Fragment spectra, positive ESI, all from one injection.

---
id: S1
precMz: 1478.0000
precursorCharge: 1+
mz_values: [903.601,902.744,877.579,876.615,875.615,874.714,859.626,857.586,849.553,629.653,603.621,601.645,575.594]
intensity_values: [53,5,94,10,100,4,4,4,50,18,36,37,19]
Tentative composition C81H148NaO17P2+. This scan alone may not settle the call. Much of the strong signal is not assigned to this ion. RT 4036 s.

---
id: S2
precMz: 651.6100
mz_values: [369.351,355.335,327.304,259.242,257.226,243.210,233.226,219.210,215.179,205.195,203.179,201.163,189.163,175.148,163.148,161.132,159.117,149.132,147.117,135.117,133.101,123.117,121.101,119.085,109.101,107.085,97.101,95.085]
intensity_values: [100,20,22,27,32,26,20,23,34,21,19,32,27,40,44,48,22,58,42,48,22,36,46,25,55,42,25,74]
By mass alone: 163.148 C12H19+, 161.132 C12H17+, 149.132 C11H17+, 135.117 C10H15+, 121.101 C9H13+, 109.101 C8H13+, 107.085 C8H11+, 95.085 C7H11+. Formula: undetermined. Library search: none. RT 4031 s.

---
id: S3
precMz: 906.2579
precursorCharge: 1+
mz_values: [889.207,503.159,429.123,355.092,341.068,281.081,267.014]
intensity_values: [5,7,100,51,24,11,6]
Likely siloxane background ion. This scan alone may not settle the call. RT 4007 s.

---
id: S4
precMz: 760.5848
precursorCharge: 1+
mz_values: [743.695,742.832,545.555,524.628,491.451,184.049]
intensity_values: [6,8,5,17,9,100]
Tentative composition C42H83NO8P+. RT 4018 s.

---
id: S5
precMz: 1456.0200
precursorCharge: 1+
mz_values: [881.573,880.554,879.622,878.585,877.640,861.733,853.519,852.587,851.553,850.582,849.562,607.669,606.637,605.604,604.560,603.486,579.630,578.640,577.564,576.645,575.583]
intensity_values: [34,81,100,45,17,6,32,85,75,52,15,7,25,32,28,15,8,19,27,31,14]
Tentative composition C81H149O17P2+. Another ion of the same compound would help confirm this. Much of the strong signal is not assigned to this ion. RT 4031 s.

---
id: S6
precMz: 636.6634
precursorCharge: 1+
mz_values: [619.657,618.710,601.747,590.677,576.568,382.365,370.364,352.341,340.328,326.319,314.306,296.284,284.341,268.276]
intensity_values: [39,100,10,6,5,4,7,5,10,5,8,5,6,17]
Tentative composition C42H86NO2+. RT 4058 s.

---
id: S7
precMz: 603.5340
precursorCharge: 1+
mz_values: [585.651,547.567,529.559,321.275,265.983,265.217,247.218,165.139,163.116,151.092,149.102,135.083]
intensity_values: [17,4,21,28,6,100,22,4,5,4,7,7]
Tentative composition C39H71O4+. RT 4026 s.

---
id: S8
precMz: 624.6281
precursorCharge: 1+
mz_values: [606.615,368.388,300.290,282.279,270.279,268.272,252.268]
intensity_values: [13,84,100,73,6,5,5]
Probably Cer 40:0;O2, C40H81NO3, as [M+H]+. RT 4034 s.

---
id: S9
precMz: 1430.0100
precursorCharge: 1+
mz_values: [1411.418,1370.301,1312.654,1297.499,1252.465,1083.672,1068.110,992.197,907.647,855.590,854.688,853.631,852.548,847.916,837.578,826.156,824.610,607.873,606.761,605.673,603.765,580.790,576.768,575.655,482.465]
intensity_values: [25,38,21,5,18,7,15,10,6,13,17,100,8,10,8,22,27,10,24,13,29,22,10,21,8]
Tentative composition C79H147O17P2+. Another ion of the same compound would help confirm this. Much of the strong signal is not assigned to this ion. RT 4047 s.

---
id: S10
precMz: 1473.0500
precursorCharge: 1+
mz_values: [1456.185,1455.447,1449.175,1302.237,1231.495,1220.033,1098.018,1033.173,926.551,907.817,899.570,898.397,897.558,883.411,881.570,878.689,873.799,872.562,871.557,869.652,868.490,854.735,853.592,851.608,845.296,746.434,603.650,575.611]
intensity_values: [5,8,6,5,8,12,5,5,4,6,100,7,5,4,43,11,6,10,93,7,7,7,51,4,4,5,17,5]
Tentative composition C81H152NO17P2+. Much of the strong signal is not assigned to this ion. RT 4059 s.

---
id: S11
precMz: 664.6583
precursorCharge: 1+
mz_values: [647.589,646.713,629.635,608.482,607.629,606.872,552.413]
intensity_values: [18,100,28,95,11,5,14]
Tentative composition C43H86NO3+. Another ion of the same compound would help confirm this. Much of the strong signal is not assigned to this ion. RT 4012 s.

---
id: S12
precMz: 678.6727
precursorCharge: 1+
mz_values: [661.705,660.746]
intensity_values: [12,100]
Likely inorganic or metal-containing ion. RT 4052 s.

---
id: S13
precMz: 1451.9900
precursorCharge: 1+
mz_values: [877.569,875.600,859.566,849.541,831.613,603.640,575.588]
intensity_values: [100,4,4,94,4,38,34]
Tentative composition C79H146NaO17P2+. This scan alone may not settle the call. Much of the strong signal is not assigned to this ion. RT 4047 s.

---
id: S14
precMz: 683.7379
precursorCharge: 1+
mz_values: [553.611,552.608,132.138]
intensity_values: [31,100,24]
Likely inorganic or metal-containing ion. RT 4041 s.

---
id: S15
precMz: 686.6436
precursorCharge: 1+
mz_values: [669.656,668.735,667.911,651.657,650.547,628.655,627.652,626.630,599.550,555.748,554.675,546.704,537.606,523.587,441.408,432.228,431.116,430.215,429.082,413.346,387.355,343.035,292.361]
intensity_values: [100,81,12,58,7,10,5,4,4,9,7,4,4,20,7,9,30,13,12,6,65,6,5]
Likely inorganic or metal-containing ion. RT 4030 s.

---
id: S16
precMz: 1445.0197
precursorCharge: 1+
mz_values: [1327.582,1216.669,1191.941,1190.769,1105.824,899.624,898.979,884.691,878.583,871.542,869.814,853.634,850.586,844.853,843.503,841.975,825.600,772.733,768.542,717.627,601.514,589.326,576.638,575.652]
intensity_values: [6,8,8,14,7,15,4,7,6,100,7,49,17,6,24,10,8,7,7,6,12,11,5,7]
Tentative composition C79H148NO17P2+. Much of the strong signal is not assigned to this ion. RT 4011 s.

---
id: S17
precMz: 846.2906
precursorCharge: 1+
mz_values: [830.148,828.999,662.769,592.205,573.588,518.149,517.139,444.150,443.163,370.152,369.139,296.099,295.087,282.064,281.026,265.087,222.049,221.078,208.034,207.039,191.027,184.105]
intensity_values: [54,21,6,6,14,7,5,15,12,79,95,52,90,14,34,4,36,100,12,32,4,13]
Likely siloxane background ion. This scan alone may not settle the call. RT 4013 s.

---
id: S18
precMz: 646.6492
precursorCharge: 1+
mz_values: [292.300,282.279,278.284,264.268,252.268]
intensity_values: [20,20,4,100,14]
Tentative composition C43H84NO2+. RT 4011 s.

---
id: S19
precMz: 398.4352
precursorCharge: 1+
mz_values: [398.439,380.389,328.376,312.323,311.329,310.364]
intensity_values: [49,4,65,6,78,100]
Ion formula C26H56NO+; adduct and structure open. This scan alone may not settle the call. Much of the strong signal is not assigned to this ion. RT 4012 s.

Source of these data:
Species: Homo sapiens
MS platform: LTQ Orbitrap Velos
Preparation in this study: MPLEx chloroform/methanol extraction; lipid (organic) phase analysed by LC-MS/MS on LTQ Orbitrap Velos, positive mode, HSS T3 column.
Sample metadata: time: 0 h; material: primary human airway epithelial cells; method: lipidomics, positive mode, LTQ Orbitrap Velos, HSS T3 column; extract: MPLEx chloroform/methanol, organic phase; treatment: icMERS-CoV infection
Project: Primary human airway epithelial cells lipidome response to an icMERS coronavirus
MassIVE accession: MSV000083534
